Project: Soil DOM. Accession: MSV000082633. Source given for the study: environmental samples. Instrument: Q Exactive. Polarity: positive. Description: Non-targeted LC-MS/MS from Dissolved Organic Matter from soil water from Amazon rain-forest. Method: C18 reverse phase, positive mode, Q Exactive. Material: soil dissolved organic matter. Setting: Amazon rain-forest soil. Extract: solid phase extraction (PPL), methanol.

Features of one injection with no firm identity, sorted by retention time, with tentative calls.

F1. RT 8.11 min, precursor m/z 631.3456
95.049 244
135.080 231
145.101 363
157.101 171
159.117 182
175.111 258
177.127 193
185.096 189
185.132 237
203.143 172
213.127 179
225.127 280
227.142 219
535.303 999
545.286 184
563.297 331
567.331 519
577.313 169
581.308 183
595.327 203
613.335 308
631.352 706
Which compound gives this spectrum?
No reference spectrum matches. Formula: undetermined. Fragments with one fitting formula: 159.117 C12H15+, 157.101 C12H13+, 145.101 C11H13+, 135.080 C9H11O+, 95.049 C6H7O+.

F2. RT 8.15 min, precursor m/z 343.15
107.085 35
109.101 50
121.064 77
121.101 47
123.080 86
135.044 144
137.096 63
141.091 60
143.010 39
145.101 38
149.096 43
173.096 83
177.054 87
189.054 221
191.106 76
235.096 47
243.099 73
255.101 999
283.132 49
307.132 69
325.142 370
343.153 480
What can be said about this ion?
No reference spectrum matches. Formula: undetermined. Fragments with one fitting formula: 141.091 C8H13O2+, 137.096 C9H13O+, 123.080 C8H11O+, 121.064 C8H9O+.

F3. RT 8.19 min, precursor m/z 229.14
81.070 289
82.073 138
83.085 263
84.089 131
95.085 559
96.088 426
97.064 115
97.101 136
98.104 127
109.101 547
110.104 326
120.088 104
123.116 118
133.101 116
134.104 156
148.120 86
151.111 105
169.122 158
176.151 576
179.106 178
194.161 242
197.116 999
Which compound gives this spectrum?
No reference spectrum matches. Formula: undetermined.

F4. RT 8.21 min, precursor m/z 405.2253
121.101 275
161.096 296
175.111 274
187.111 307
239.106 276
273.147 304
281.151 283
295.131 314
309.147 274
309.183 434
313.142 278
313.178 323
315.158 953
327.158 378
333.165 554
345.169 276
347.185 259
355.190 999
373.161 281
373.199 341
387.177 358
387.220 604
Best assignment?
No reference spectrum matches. Formula: undetermined. Fragments with one fitting formula: 121.101 C9H13+.

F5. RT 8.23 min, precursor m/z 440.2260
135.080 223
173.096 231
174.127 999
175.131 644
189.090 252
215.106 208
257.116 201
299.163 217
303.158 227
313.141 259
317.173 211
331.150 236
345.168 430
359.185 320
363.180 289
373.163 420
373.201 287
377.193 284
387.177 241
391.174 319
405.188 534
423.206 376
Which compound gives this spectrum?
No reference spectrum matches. Formula: undetermined. Fragments with one fitting formula: 174.127 C12H16N+, 135.080 C9H11O+.

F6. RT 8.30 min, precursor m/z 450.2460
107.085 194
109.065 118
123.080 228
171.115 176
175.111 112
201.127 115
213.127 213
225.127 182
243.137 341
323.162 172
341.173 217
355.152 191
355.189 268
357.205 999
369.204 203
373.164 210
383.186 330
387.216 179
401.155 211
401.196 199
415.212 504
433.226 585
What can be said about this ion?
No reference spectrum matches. Formula: undetermined. Fragments with one fitting formula: 123.080 C8H11O+, 109.065 C7H9O+, 107.085 C8H11+.

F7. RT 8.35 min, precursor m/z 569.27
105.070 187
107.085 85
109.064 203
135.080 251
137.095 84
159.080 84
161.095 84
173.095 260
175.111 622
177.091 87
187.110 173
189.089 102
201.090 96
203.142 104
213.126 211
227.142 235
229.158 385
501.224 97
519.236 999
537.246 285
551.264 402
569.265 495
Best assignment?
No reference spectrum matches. Formula: undetermined. Fragments with one fitting formula: 135.080 C9H11O+, 109.064 C7H9O+, 107.085 C8H11+, 105.070 C8H9+.

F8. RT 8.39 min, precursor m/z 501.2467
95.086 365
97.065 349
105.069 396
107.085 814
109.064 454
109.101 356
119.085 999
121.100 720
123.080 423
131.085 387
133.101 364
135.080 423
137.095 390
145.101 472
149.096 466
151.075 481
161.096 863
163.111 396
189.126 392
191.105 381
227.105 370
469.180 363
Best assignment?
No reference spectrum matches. Formula: undetermined. Fragments with one fitting formula: 163.111 C11H15O+, 151.075 C9H11O2+, 149.096 C10H13O+, 145.101 C11H13+, 137.095 C9H13O+, 135.080 C9H11O+, 133.101 C10H13+, 131.085 C10H11+, 123.080 C8H11O+, 121.100 C9H13+, 119.085 C9H11+, 109.101 C8H13+, 109.064 C7H9O+, 107.085 C8H11+, 105.069 C8H9+, 97.065 C6H9O+, 95.086 C7H11+.

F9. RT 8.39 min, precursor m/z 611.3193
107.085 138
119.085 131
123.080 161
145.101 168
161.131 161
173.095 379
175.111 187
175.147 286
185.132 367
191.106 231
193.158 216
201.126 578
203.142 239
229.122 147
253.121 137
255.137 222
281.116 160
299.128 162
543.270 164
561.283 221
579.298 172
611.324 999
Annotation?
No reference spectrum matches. Formula: undetermined. Fragments with one fitting formula: 161.131 C12H17+, 145.101 C11H13+, 119.085 C9H11+, 107.085 C8H11+.

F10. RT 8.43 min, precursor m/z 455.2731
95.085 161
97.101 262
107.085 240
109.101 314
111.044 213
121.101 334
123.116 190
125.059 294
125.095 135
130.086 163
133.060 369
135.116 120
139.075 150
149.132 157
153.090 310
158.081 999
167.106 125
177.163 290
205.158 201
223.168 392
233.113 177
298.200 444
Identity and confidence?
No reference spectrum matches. Formula: undetermined. Fragments with one fitting formula: 158.081 C7H12NO3+, 149.132 C11H17+, 135.116 C10H15+, 130.086 C6H12NO2+, 125.059 C7H9O2+, 123.116 C9H15+, 121.101 C9H13+, 111.044 C6H7O2+, 109.101 C8H13+, 107.085 C8H11+, 97.101 C7H13+, 95.085 C7H11+.

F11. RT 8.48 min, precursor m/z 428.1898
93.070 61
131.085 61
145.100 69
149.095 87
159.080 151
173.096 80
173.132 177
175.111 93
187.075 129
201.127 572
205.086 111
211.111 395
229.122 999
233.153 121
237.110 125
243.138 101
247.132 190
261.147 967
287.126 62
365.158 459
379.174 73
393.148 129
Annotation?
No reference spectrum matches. Formula: undetermined. Fragments with one fitting formula: 173.132 C13H17+, 149.095 C10H13O+, 145.100 C11H13+, 131.085 C10H11+, 93.070 C7H9+.

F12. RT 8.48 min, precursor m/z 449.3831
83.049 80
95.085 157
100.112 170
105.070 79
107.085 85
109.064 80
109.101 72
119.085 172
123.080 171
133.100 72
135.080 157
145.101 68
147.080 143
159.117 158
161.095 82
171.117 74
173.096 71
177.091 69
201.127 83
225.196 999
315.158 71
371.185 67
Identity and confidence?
The ion at 225.196 would be the monomer if this is a proton-bound dimer. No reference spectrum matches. Formula: undetermined. Fragments with one fitting formula: 171.117 C13H15+, 159.117 C12H15+, 145.101 C11H13+, 135.080 C9H11O+, 133.100 C10H13+, 119.085 C9H11+, 109.101 C8H13+, 109.064 C7H9O+, 107.085 C8H11+, 105.070 C8H9+, 100.112 C6H14N+, 95.085 C7H11+, 83.049 C5H7O+.

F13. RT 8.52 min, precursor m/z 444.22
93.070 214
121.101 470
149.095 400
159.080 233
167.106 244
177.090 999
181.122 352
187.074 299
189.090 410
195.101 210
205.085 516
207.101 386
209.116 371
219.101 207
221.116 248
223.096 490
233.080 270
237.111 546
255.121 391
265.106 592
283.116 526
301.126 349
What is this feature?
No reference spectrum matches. Formula: undetermined. Fragments with one fitting formula: 149.095 C10H13O+, 121.101 C9H13+, 93.070 C7H9+.

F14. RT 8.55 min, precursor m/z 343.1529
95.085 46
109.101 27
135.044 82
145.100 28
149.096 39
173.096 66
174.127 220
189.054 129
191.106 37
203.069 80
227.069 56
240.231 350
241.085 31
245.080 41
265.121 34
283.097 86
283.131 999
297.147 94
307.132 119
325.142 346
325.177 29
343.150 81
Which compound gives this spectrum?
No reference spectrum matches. Formula: undetermined. Fragments with one fitting formula: 174.127 C12H16N+.

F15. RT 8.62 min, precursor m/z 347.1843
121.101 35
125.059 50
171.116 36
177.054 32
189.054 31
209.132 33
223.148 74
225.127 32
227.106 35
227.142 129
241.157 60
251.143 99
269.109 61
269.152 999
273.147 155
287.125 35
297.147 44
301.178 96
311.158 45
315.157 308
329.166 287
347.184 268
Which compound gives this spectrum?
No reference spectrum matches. Formula: undetermined. Fragments with one fitting formula: 125.059 C7H9O2+.
